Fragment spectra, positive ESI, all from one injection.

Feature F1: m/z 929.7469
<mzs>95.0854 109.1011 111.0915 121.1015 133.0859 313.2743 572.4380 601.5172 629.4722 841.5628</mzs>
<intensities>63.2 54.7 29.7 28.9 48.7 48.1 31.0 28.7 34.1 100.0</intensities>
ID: Ion formula probably C60H98NO6+. The selected precursor is its M+1 isotope peak. Retention 7.0 min. Collision energy 35.

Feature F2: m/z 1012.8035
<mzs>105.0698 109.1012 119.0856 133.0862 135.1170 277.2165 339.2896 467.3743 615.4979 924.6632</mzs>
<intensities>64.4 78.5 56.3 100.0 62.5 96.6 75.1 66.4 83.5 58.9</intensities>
<label>"C8H9+" "C8H13+" "C9H11+" "" "" "C18H29O2+" "C21H39O3+" "C28H51O5+" "" ""</label>
ID: Ion formula probably C58H110NO12+. This scan alone may not settle the call. Retention 7.0 min. Collision energy 35.

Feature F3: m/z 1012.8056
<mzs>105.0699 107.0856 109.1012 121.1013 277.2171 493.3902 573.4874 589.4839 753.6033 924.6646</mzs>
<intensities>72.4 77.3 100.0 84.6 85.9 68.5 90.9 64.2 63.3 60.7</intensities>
<label>"C8H9+" "C8H11+" "C8H13+" "" "C18H29O2+" "C30H53O5+" "C37H65O4+" "C37H65O5+" "" ""</label>
ID: Ion formula probably C58H110NO12+. This scan alone may not settle the call. Retention 7.0 min. Collision energy 35.

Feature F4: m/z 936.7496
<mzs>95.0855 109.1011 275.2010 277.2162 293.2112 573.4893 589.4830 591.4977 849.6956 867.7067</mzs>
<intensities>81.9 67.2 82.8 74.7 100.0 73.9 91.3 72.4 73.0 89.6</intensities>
<label>"C7H11+" "C8H13+" "C18H27O2+" "C18H29O2+" "C18H29O3+" "C37H65O4+" "C37H65O5+" "C37H67O5+" "" ""</label>
ID: Ion formula probably C55H102NO10+. Retention 7.0 min. Collision energy 35.

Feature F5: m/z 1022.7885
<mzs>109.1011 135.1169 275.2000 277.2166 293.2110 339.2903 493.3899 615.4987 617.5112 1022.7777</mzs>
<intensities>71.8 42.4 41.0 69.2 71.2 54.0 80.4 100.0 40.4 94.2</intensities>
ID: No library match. No formula scored well. Small ions: 109.1011 C8H13+. Retention 7.0 min. Collision energy 35.

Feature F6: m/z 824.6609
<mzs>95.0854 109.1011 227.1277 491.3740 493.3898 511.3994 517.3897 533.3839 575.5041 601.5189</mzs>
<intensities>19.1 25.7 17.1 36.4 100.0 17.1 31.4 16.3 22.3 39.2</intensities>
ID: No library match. No formula scored well. Small ions: 109.1011 C8H13+, 95.0854 C7H11+. Retention 7.0 min. Collision energy 35.

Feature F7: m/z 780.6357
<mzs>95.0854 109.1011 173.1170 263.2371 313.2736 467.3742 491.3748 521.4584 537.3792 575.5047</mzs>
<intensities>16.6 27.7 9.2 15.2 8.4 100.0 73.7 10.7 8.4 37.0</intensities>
<label>"C7H11+" "C8H13+" "C9H17O3+" "C18H31O+" "C19H37O3+" "C28H51O5+" "C30H51O5+" "C33H61O4+" "C31H53O7+" "C37H67O4+"</label>
ID: Ion formula probably C46H86NO8+. Retention 7.1 min. Collision energy 35.

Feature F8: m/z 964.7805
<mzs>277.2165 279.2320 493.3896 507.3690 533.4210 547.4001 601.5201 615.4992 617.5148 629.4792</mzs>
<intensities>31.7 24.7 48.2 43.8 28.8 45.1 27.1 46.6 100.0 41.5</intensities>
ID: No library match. No formula scored well. Retention 7.0 min. Collision energy 35.

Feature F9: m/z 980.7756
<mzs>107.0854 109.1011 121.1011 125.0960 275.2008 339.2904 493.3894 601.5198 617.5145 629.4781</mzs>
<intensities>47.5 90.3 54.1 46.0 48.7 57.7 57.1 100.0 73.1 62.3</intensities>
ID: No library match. No formula scored well. Small ions: 125.0960 C8H13O+, 109.1011 C8H13+, 107.0854 C8H11+. Retention 7.0 min. Collision energy 35.

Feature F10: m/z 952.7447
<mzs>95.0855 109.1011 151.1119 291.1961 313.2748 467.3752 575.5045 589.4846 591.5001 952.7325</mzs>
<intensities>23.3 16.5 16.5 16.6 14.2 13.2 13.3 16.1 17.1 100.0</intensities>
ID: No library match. No formula scored well. Small ions: 151.1119 C10H15O+, 109.1011 C8H13+, 95.0855 C7H11+. Retention 7.1 min. Collision energy 35.

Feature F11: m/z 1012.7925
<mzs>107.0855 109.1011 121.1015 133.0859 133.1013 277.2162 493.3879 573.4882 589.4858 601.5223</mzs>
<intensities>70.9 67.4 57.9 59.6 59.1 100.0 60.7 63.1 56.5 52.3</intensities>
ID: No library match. No formula scored well. Small ions: 109.1011 C8H13+, 107.0855 C8H11+. Retention 7.0 min. Collision energy 35.

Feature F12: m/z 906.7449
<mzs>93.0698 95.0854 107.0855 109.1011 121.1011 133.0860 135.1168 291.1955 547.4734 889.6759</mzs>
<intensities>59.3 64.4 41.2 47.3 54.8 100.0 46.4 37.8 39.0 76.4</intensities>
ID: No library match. No formula scored well. Small ions: 109.1011 C8H13+, 107.0855 C8H11+, 95.0854 C7H11+, 93.0698 C7H9+. Retention 7.0 min. Collision energy 35.

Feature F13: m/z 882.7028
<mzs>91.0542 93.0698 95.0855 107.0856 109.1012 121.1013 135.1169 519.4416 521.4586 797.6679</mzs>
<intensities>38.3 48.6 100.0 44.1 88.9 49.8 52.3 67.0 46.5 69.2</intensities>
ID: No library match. No formula scored well. Small ions: 109.1012 C8H13+, 107.0856 C8H11+, 95.0855 C7H11+, 93.0698 C7H9+, 91.0542 C7H7+. Retention 7.1 min. Collision energy 35.

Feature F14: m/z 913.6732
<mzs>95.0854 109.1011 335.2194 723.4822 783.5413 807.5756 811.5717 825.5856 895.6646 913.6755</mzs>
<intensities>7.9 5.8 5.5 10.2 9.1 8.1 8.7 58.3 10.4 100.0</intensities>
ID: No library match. No formula scored well. Small ions: 109.1011 C8H13+, 95.0854 C7H11+. Retention 7.0 min. Collision energy 35.

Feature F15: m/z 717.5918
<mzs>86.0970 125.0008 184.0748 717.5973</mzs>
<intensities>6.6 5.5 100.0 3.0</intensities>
<label>"C5H12N+" "C2H6O4P+" "C12H10NO+" "C40H82N2O6P+ (precursor)"</label>
ID: Tentatively the lipid SM 35:1;O2 (C40H82N2O6P, [M]+). Retention 7.0 min. Collision energy 35.

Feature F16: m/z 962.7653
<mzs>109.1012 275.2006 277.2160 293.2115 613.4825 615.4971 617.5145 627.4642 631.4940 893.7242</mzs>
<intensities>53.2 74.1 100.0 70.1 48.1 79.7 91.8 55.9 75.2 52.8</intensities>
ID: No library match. No formula scored well. Small ions: 109.1012 C8H13+. Retention 7.0 min. Collision energy 35.

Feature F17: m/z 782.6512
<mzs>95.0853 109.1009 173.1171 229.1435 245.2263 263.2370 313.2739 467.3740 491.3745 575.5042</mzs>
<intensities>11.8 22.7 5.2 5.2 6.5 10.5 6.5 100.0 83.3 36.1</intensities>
<label>"C7H11+" "C8H13+" "C9H17O3+" "C12H21O4+" "C18H29+" "C18H31O+" "C19H37O3+" "C28H51O5+" "" "C37H67O4+"</label>
ID: Ion formula probably C46H88NO8+. Retention 7.0 min. Collision energy 35.

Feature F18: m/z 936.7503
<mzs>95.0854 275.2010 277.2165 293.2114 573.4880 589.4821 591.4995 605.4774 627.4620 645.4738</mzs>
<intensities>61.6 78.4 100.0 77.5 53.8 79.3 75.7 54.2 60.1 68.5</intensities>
<label>"C7H11+" "C18H27O2+" "C18H29O2+" "C18H29O3+" "C37H65O4+" "C37H65O5+" "C37H67O5+" "C37H65O6+" "" ""</label>
ID: Ion formula probably C55H102NO10+. Retention 7.0 min. Collision energy 35.

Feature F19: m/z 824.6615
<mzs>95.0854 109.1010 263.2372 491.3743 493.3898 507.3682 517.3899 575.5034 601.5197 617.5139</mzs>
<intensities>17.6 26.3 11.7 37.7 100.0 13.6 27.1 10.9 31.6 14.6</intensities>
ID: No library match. No formula scored well. Small ions: 109.1010 C8H13+, 95.0854 C7H11+. Retention 7.0 min. Collision energy 35.

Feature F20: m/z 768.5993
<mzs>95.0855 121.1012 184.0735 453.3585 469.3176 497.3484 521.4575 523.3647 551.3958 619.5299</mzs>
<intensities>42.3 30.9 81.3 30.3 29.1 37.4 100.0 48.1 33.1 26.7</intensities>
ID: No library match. No formula scored well. Small ions: 95.0855 C7H11+. Retention 6.9 min. Collision energy 35.

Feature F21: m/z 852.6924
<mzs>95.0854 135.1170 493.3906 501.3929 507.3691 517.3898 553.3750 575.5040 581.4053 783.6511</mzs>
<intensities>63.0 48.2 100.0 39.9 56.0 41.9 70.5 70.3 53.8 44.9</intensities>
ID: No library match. No formula scored well. Small ions: 95.0854 C7H11+. Retention 7.0 min. Collision energy 35.

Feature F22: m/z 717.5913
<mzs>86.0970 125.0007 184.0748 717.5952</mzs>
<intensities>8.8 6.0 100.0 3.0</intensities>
<label>"C5H12N+" "C2H6O4P+" "C12H10NO+" "C40H82N2O6P+ (precursor)"</label>
ID: Tentatively the lipid SM 35:1;O2 (C40H82N2O6P, [M]+). Retention 7.0 min. Collision energy 35.

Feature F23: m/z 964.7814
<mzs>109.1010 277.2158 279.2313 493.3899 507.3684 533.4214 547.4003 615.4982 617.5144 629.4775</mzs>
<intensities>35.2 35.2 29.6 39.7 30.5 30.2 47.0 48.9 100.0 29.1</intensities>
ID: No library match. No formula scored well. Small ions: 109.1010 C8H13+. Retention 7.0 min. Collision energy 35.

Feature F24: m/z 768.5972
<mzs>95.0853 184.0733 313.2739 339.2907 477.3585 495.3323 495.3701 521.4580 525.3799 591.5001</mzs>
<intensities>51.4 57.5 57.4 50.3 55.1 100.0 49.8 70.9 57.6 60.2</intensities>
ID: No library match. No formula scored well. Small ions: 95.0853 C7H11+. Retention 7.0 min. Collision energy 35.

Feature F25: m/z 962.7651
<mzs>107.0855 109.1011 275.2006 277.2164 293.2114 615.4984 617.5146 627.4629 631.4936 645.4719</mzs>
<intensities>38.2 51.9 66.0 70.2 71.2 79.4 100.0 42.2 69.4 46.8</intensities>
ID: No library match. No formula scored well. Small ions: 109.1011 C8H13+, 107.0855 C8H11+. Retention 7.0 min. Collision energy 35.

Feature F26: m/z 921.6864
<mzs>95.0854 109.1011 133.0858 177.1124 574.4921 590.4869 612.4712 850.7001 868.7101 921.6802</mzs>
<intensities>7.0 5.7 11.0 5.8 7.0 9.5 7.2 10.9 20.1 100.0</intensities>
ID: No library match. No formula scored well. Small ions: 109.1011 C8H13+, 95.0854 C7H11+. The spectrum may be mixed. Retention 7.0 min. Collision energy 35.

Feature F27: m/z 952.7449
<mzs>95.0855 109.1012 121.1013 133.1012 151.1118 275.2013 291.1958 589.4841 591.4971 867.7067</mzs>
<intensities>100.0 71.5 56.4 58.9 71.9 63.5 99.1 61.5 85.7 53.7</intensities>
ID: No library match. No formula scored well. Small ions: 151.1118 C10H15O+, 109.1012 C8H13+, 95.0855 C7H11+. Retention 7.0 min. Collision energy 35.

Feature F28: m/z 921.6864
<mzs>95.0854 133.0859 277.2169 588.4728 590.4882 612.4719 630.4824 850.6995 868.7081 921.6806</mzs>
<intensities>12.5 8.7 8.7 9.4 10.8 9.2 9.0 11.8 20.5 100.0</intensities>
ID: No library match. No formula scored well. Small ions: 95.0854 C7H11+. The spectrum may be mixed. Retention 7.0 min. Collision energy 35.

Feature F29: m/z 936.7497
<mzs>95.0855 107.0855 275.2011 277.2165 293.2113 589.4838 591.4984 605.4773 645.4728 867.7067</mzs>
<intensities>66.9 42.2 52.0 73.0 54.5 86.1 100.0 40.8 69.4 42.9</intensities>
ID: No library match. No formula scored well. Small ions: 107.0855 C8H11+, 95.0855 C7H11+. Retention 6.9 min. Collision energy 35.

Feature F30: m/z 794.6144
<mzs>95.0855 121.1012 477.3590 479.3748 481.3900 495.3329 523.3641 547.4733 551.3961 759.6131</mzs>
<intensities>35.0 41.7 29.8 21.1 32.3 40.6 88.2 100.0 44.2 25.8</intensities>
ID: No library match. No formula scored well. Small ions: 95.0855 C7H11+. The spectrum may be mixed. Retention 7.1 min. Collision energy 35.

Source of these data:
Source: Homo sapiens
Instrument: Obitrap ID-X Tribrid
Time: 2-10 days (fresh, pre-placement)
Method: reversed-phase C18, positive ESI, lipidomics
Material: tibial bone
Clinical group: deceased body donor
Decomposition stage: Fresh
Project: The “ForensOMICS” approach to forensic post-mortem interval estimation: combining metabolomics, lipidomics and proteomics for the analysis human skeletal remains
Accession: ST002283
